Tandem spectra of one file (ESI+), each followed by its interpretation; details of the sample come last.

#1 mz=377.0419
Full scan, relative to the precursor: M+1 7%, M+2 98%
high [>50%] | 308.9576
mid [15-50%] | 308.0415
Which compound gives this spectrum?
Reads as inorganic or metal-containing ion. This scan alone may not settle the call. Confidence 0.78. Eluted at 1559 s. Energy setting: 35.

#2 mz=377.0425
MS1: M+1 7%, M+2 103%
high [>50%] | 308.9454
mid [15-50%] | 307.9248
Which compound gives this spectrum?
Reads as inorganic or metal-containing ion. This scan alone may not settle the call. Confidence 0.78. Eluted at 1546 s. Energy setting: 35.

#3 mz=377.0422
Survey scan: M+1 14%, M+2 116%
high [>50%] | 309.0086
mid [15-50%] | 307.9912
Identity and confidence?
Reads as inorganic or metal-containing ion. This scan alone may not settle the call. Confidence 0.78. Eluted at 1566 s. Energy setting: 35.

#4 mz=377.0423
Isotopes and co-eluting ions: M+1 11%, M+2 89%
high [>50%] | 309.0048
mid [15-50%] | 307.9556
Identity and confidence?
Reads as inorganic or metal-containing ion. This scan alone may not settle the call. Confidence 0.78. Eluted at 1563 s. Energy setting: 35.

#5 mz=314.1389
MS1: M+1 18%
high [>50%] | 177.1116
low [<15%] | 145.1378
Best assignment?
Tentative composition C18H20NO4+. This scan alone may not settle the call. Eluted at 1571 s. Energy setting: 35.

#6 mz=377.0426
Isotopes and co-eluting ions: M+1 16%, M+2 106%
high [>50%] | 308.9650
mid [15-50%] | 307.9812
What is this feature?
Reads as inorganic or metal-containing ion. This scan alone may not settle the call. Confidence 0.78. Eluted at 1558 s. Energy setting: 35.

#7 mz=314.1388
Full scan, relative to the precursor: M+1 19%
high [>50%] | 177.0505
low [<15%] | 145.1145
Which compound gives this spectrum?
Tentative composition C18H20NO4+. Much of the strong signal is not assigned to this ion. Eluted at 1568 s. Energy setting: 35.

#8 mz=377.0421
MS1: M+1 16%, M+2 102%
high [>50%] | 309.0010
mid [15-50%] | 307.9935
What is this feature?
Reads as inorganic or metal-containing ion. This scan alone may not settle the call. Confidence 0.78. Eluted at 1564 s. Energy setting: 35.

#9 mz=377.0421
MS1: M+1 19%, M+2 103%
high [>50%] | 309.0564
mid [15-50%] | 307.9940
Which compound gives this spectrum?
Reads as inorganic or metal-containing ion. This scan alone may not settle the call. Confidence 0.78. Eluted at 1550 s. Energy setting: 35.

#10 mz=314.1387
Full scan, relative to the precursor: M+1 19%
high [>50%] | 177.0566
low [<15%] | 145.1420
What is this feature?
[M+H]+ of C18H19NO4; a weak lead is feruloyltyramine, COc1cc(C=CC(=O)NCCc2ccc(O)cc2)ccc1O or something close to it. Confidence 0.68. Eluted at 1569 s. Energy setting: 35.
Candidates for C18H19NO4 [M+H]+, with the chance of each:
- feruloyltyramine, COc1cc(C=CC(=O)NCCc2ccc(O)cc2)ccc1O 0.09
- COc1ccc(C=CC(=O)NCCc2ccc(O)cc2)cc1O 0.06
- none of these 0.85

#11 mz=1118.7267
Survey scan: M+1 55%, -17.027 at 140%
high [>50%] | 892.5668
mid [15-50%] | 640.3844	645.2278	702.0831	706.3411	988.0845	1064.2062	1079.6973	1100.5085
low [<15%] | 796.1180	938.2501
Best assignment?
[M+NH4]+ of C60H92N8O11; a weak lead is Aureobasidin A, CCC(C)C1NC(=O)C2CCCN2C(=O)C(Cc2ccccc2)N(C)C(=O)C(Cc2ccccc2)NC(=O)C(C(C)C)N(C)C(=O)C(C(C)CC)OC(=O)C(C(C)(C)O)N(C)C(=O)C(CC(C)C)NC(=O)C(C(C)C)N(C)C1=O or something close to it. Another ion of the same compound would help confirm this. Confidence 0.52. Eluted at 1611 s. Energy setting: 35.

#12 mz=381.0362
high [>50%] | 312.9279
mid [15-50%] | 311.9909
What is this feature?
Reads as inorganic or metal-containing ion. This scan alone may not settle the call. Confidence 0.78. Eluted at 1671 s. Energy setting: 35.

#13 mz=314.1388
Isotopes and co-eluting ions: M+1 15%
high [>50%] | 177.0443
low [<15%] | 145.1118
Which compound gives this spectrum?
Tentative composition C18H20NO4+. This scan alone may not settle the call. Much of the strong signal is not assigned to this ion. Eluted at 1572 s. Energy setting: 35.

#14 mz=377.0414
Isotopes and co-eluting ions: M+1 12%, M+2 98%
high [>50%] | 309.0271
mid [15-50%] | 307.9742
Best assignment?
Reads as inorganic or metal-containing ion. This scan alone may not settle the call. Confidence 0.78. Eluted at 1553 s. Energy setting: 35.

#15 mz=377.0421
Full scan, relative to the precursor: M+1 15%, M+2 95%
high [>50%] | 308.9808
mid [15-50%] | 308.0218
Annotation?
Reads as inorganic or metal-containing ion. Confidence 0.80. Eluted at 1556 s. Energy setting: 35.

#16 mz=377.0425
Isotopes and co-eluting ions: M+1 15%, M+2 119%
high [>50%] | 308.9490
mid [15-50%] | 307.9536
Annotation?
Reads as inorganic or metal-containing ion. This scan alone may not settle the call. Confidence 0.78. Eluted at 1548 s. Energy setting: 35.

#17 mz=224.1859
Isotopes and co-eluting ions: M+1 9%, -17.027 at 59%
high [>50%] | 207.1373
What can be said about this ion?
Tentative composition C10H26NO4+. Another ion of the same compound would help confirm this. Much of the strong signal is not assigned to this ion. Eluted at 1501 s. Energy setting: 35.

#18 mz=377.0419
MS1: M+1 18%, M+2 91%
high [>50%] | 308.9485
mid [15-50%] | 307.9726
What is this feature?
Reads as inorganic or metal-containing ion. This scan alone may not settle the call. Confidence 0.78. Eluted at 1568 s. Energy setting: 35.

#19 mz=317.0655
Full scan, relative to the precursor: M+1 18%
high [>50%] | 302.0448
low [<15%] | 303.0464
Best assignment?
Tentative composition C16H13O7+. This scan alone may not settle the call. Confidence 0.88. Eluted at 1668 s. Energy setting: 35.

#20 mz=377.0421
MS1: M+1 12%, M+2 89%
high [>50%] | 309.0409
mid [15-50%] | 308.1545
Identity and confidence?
Reads as inorganic or metal-containing ion. This scan alone may not settle the call. Confidence 0.78. Eluted at 1554 s. Energy setting: 35.

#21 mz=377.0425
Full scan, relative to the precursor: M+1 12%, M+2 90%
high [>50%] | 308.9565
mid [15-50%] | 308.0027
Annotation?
Reads as inorganic or metal-containing ion. This scan alone may not settle the call. Confidence 0.78. Eluted at 1472 s. Energy setting: 35.

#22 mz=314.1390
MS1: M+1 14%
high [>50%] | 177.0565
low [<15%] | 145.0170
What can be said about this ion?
[M+H]+ of C18H19NO4; a weak lead is feruloyltyramine, COc1cc(C=CC(=O)NCCc2ccc(O)cc2)ccc1O or something close to it. Confidence 0.69. Eluted at 1574 s. Energy setting: 35.
Candidates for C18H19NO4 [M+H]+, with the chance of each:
- feruloyltyramine, COc1cc(C=CC(=O)NCCc2ccc(O)cc2)ccc1O 0.13
- COc1ccc(C=CC(=O)NCCc2ccc(O)cc2)cc1O 0.08
- none of these 0.79

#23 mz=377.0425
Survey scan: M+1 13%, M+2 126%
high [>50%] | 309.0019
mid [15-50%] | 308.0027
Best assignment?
Reads as inorganic or metal-containing ion. This scan alone may not settle the call. Confidence 0.78. Eluted at 1551 s. Energy setting: 35.

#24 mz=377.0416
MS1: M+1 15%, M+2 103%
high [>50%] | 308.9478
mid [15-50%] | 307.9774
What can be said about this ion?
Reads as inorganic or metal-containing ion. This scan alone may not settle the call. Confidence 0.78. Eluted at 1561 s. Energy setting: 35.

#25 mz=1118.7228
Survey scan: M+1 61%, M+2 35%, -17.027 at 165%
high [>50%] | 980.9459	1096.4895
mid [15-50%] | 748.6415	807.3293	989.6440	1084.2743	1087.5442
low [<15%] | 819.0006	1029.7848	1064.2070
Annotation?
Tentative composition C60H96N9O11+. Another ion of the same compound would help confirm this. Much of the strong signal is not assigned to this ion. Eluted at 1666 s. Energy setting: 35.

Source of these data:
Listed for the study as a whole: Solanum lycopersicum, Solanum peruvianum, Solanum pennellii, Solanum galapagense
Acquired on: LTQ-FT (Thermo Fisher Scientific)
This injection: tissue: fruit; organism: Solanum pennellii; cultivar: LA0716
Project: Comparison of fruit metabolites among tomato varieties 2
